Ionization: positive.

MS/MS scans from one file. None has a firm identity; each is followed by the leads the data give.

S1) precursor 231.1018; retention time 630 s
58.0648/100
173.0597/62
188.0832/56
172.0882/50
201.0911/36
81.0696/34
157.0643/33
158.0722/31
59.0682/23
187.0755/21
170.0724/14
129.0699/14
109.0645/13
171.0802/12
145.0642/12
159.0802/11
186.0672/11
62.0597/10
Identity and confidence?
Mass differences fit CH2O to 201.0911, C2H4O2 to 171.0802. Likely formula C14H14O3 ([M+H]+, ion C14H15O3+). (p = 0.97)

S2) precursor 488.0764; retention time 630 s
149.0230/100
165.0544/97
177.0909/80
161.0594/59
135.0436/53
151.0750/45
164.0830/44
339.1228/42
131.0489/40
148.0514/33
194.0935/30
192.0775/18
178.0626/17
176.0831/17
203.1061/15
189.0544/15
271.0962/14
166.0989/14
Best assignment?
Candidate ion formulas, none certain: C21H18N3O9S+ (94% of fragment height). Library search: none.

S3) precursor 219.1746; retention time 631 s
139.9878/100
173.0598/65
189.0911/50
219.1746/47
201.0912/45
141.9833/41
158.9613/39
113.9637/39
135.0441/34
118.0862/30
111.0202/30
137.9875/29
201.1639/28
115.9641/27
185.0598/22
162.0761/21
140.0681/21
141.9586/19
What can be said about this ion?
Mass differences fit H2O to 201.1639. Best ion formula, uncertain: C15H23O+. Some main peaks are unassigned, so the spectrum may be mixed.

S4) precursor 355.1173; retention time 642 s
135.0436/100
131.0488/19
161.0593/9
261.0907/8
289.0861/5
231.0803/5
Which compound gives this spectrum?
[M+H]+ of C20H18O6, probably Hinokinin, O=C1OCC(Cc2ccc3c(c2)OCO3)C1Cc1ccc2c(c1)OCO2. (p = 0.79).
Possible structures for C20H18O6 [M+H]+ (probability): Hinokinin, O=C1OCC(Cc2ccc3c(c2)OCO3)C1Cc1ccc2c(c1)OCO2 0.79 | other 0.21

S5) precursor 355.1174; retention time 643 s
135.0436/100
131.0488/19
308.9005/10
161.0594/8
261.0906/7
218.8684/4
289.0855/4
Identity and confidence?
[M+H]+ of C20H18O6, probably Hinokinin, O=C1OCC(Cc2ccc3c(c2)OCO3)C1Cc1ccc2c(c1)OCO2. Likely class: Furanoid lignans. (p = 0.78).
Possible structures for C20H18O6 [M+H]+ (probability): Hinokinin, O=C1OCC(Cc2ccc3c(c2)OCO3)C1Cc1ccc2c(c1)OCO2 0.78 | other 0.22

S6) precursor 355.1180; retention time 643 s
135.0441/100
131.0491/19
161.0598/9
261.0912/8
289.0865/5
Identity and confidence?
[M+H]+ of C20H18O6, probably Hinokinin, O=C1OCC(Cc2ccc3c(c2)OCO3)C1Cc1ccc2c(c1)OCO2. (p = 0.79).
Possible structures for C20H18O6 [M+H]+ (probability): Hinokinin, O=C1OCC(Cc2ccc3c(c2)OCO3)C1Cc1ccc2c(c1)OCO2 0.79 | other 0.21

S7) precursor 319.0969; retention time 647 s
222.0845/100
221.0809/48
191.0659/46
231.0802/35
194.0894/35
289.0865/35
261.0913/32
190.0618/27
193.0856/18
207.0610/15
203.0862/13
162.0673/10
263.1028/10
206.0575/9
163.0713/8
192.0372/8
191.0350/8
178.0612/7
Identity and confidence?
Mass differences fit CH2O to 289.0865. Best ion formula, uncertain: C20H15O4+.

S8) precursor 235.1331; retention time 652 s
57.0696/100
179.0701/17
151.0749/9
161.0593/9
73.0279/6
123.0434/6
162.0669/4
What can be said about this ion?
Mass differences fit C4H8 to 179.0701. Likely formula C14H18O3 ([M+H]+, ion C14H19O3+). (p = 0.75)

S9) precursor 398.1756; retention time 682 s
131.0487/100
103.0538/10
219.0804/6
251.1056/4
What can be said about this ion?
Best ion formula, uncertain: C26H24NO3+. (p = 0.82)

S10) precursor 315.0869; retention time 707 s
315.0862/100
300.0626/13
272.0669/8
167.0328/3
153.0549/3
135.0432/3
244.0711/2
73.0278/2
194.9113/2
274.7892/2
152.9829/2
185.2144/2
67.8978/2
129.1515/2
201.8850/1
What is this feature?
Likely COc1ccc(-c2oc3cc(OC)cc(O)c3c(=O)c2O)cc1 or a close isomer (C17H14O6, [M+H]+). (p = 0.72).
Possible structures for C17H14O6 [M+H]+ (probability): COc1ccc(-c2oc3cc(OC)cc(O)c3c(=O)c2O)cc1 0.47 | other 0.53

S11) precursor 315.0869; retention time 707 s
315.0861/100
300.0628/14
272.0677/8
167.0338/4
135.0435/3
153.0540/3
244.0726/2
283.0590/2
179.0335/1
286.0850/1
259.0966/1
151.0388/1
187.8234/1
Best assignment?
Mass differences fit CH4O to 283.0590. Likely COc1ccc(-c2oc3cc(OC)cc(O)c3c(=O)c2O)cc1 or a close isomer (C17H14O6, [M+H]+). (p = 0.75).
Possible structures for C17H14O6 [M+H]+ (probability): COc1ccc(-c2oc3cc(OC)cc(O)c3c(=O)c2O)cc1 0.49 | other 0.51

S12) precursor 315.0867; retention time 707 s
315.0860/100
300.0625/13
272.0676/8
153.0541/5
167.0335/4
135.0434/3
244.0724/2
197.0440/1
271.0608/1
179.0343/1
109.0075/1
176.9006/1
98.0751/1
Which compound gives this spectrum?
Likely COc1ccc(-c2oc3cc(OC)cc(O)c3c(=O)c2O)cc1 or a close isomer (C17H14O6, [M+H]+). (p = 0.75).
Possible structures for C17H14O6 [M+H]+ (probability): COc1ccc(-c2oc3cc(OC)cc(O)c3c(=O)c2O)cc1 0.49 | other 0.51

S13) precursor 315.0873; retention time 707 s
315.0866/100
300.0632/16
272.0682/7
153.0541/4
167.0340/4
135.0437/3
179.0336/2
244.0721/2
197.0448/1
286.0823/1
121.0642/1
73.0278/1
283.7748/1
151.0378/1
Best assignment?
Likely COc1ccc(-c2oc3cc(OC)cc(O)c3c(=O)c2O)cc1 or a close isomer (C17H14O6, [M+H]+). (p = 0.75).
Possible structures for C17H14O6 [M+H]+ (probability): COc1ccc(-c2oc3cc(OC)cc(O)c3c(=O)c2O)cc1 0.49 | other 0.51

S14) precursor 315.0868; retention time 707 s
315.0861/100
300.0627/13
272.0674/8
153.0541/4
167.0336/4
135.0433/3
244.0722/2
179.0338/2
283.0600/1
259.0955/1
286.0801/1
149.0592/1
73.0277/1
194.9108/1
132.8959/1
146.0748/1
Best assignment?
Mass differences fit CH4O to 283.0600. Likely COc1ccc(-c2oc3cc(OC)cc(O)c3c(=O)c2O)cc1 or a close isomer (C17H14O6, [M+H]+). (p = 0.75).
Possible structures for C17H14O6 [M+H]+ (probability): COc1ccc(-c2oc3cc(OC)cc(O)c3c(=O)c2O)cc1 0.49 | other 0.51

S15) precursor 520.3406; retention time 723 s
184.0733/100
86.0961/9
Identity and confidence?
Likely the lipid LPC 18:2 (C26H50NO7P, [M+H]+). (p = 0.79)
